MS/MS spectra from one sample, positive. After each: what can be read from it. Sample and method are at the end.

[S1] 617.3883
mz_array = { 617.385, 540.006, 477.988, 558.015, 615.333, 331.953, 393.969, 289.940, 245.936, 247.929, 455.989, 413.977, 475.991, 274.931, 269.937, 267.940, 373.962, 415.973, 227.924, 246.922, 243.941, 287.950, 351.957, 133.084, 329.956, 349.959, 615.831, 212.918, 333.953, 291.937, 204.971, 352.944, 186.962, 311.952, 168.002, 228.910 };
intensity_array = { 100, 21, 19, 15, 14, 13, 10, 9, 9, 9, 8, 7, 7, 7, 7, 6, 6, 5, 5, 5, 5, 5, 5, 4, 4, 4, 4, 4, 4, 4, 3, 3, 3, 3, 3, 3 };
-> Tentative composition C30H58NaO11+. This scan alone may not settle the call. Eluted at 4.2 min.

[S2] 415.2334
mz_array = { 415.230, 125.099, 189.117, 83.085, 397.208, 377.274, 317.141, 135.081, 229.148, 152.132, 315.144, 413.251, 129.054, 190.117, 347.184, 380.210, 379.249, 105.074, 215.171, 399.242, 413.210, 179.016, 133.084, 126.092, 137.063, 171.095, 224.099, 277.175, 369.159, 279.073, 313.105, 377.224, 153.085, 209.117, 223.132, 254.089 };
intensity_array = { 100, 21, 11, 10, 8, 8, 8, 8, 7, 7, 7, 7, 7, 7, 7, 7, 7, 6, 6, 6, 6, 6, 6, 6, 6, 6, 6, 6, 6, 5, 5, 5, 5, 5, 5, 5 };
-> Fragments with one fitting formula: 129.054 C6H9O3+, 83.085 C6H11+. Eluted at 4.1 min.

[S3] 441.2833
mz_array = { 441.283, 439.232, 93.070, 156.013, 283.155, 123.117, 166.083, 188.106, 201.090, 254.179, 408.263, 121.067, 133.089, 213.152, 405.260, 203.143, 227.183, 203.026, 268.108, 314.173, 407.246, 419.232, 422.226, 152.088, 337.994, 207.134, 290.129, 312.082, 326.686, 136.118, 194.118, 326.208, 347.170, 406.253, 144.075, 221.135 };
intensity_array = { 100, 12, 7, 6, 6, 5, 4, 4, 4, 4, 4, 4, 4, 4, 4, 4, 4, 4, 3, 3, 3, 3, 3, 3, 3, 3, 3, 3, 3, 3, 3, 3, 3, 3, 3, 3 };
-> Precursor loses 2 H2O to 405.260. Fragments with one fitting formula: 123.117 C9H15+, 93.070 C7H9+. Eluted at 4.1 min.

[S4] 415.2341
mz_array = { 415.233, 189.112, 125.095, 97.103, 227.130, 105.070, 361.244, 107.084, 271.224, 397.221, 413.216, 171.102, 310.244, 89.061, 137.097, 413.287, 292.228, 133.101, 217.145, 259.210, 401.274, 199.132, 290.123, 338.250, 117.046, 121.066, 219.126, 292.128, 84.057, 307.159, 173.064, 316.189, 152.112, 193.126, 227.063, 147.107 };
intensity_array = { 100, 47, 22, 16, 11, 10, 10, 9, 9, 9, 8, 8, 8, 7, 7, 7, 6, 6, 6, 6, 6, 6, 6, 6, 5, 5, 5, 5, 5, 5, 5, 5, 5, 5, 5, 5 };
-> Tentative composition C21H35O8+. This scan alone may not settle the call. Eluted at 4.1 min.

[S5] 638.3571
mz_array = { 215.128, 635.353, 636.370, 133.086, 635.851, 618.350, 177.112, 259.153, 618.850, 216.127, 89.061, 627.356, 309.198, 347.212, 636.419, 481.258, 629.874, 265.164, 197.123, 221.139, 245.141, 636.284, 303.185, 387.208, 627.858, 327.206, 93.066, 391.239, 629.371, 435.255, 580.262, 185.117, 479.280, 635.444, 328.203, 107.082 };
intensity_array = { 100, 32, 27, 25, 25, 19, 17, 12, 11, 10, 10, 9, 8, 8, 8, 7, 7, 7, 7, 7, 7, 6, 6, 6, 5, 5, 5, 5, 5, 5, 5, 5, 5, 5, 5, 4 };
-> Precursor loses HF to 618.350. Eluted at 4.0 min.

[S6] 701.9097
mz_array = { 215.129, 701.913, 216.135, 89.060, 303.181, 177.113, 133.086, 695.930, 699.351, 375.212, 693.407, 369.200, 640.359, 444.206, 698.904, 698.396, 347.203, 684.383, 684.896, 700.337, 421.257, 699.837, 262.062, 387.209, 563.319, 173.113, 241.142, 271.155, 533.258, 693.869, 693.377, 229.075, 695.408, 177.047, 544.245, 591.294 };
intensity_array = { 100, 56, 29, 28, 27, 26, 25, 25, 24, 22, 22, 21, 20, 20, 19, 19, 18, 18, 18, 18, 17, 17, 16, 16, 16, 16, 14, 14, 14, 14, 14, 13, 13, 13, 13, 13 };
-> Fragments with one fitting formula: 89.060 C4H9O2+. Eluted at 4.1 min.

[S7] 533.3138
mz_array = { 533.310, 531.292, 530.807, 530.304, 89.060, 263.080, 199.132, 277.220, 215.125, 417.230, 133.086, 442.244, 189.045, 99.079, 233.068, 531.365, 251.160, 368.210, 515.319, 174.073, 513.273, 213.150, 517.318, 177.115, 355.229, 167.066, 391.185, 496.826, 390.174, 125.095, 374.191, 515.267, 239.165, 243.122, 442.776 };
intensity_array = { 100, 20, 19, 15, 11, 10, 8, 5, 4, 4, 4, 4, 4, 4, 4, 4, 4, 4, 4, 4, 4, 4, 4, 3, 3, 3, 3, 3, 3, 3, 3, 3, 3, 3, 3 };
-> Fragments with one fitting formula: 89.060 C4H9O2+. Eluted at 4.3 min.

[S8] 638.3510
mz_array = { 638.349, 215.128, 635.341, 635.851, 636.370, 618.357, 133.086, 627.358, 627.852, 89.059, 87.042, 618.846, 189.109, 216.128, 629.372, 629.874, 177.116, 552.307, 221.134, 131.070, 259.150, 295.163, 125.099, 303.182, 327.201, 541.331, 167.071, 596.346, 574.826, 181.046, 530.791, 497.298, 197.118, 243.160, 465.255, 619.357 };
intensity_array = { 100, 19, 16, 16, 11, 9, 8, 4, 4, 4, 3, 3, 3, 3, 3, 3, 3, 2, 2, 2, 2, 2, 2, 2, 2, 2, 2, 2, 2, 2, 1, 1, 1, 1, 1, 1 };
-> Fragments with one fitting formula: 131.070 C6H11O3+, 89.059 C4H9O2+. Eluted at 4.0 min.

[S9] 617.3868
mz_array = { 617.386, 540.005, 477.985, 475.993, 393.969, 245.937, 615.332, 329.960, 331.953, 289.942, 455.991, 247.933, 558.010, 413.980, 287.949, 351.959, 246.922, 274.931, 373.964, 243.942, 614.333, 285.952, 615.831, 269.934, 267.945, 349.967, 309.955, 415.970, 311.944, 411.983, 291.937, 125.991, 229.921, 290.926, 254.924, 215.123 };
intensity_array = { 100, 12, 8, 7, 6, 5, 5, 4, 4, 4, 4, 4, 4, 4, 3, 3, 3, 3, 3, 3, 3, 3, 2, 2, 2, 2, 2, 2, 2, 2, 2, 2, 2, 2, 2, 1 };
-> Tentative composition C30H58NaO11+. This scan alone may not settle the call. Eluted at 4.3 min.

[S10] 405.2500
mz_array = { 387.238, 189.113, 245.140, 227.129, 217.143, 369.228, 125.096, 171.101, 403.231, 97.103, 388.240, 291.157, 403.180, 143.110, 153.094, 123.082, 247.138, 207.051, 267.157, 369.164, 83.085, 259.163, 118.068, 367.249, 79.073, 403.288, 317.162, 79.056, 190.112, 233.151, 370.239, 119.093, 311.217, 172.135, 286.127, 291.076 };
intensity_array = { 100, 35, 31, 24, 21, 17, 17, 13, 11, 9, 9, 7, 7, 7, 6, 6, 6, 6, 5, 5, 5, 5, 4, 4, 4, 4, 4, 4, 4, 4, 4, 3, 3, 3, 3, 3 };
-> Tentative composition C20H37O8+. This scan alone may not settle the call. Confidence 0.74. Eluted at 4.0 min.
Peak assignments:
- 387.238: C20H35O7+ loss of H2O
- 369.228: C20H33O6+ loss of 2 H2O
- 291.157: C17H23O4+ loss of C3H14O4
- 217.143: C11H21O4+ loss of C9H16O4
- 171.101: C9H15O3+
- 125.096: C8H13O+
- 83.085: C6H11+

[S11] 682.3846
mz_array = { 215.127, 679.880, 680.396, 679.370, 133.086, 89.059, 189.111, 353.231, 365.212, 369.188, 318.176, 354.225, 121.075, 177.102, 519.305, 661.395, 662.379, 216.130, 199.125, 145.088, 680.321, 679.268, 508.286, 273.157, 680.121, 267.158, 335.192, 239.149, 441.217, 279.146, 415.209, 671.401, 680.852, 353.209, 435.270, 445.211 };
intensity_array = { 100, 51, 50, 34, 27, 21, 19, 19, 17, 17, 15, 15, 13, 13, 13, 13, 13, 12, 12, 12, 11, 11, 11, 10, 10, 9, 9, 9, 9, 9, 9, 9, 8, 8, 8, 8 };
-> Precursor loses HF to 662.379. Fragments with one fitting formula: 121.075 C7H9N2+. Eluted at 4.1 min.

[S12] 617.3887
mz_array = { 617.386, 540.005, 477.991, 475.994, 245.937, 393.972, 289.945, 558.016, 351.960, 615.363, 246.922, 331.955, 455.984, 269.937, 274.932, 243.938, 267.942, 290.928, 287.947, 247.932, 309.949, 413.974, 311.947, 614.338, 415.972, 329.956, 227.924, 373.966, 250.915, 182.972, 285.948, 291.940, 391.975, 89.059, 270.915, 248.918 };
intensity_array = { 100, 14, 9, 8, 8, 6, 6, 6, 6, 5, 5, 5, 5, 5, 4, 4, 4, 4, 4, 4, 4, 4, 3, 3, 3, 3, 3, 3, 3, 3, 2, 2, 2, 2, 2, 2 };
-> Tentative composition C30H58NaO11+. This scan alone may not settle the call. Eluted at 4.3 min.

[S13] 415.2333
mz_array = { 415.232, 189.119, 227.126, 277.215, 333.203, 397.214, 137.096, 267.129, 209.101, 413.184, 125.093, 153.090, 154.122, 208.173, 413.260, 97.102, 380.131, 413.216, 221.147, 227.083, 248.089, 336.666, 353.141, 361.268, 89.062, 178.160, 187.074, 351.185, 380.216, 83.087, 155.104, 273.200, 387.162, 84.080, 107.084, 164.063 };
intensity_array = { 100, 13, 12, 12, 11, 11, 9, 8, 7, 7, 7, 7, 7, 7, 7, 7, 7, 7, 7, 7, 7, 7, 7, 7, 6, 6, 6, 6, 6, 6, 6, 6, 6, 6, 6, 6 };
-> Tentative composition C22H31N4O4+. This scan alone may not settle the call. Eluted at 4.1 min.

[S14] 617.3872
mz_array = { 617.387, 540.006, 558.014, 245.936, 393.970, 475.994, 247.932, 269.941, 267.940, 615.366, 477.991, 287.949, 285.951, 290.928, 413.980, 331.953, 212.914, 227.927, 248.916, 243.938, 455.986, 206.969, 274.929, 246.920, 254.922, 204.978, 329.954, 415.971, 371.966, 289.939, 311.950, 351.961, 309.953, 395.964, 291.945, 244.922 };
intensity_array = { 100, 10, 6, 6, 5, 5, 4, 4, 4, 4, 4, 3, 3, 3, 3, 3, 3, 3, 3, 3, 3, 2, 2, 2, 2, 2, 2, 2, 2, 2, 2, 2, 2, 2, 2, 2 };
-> Tentative composition C30H58NaO11+. This scan alone may not settle the call. Eluted at 4.3 min.

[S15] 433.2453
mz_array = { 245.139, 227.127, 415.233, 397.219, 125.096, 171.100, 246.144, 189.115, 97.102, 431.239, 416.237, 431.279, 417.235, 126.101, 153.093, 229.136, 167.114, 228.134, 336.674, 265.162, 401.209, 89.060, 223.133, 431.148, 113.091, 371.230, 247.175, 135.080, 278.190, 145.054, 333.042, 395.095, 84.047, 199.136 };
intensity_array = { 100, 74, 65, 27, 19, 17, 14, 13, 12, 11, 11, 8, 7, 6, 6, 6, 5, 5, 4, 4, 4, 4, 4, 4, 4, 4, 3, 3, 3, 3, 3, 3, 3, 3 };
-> Tentative composition C21H37O9+. This scan alone may not settle the call. Confidence 0.70. Eluted at 4.1 min.
Peak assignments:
- 415.233: C21H35O8+ loss of H2O
- 245.139: C12H21O5+ loss of C9H16O4
- 227.127: C12H19O4+
- 223.133: C13H19O3+
- 125.096: C8H13O+
- 89.060: C4H9O2+

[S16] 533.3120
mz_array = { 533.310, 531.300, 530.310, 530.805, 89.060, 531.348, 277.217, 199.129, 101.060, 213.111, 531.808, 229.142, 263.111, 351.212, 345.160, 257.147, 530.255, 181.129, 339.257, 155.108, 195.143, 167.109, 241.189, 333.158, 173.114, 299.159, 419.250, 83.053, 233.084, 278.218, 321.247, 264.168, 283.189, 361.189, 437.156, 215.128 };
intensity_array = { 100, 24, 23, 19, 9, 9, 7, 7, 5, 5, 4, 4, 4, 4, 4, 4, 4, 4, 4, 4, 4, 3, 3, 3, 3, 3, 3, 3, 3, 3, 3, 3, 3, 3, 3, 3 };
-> Tentative composition C30H45O8+. This scan alone may not settle the call. Eluted at 4.3 min.
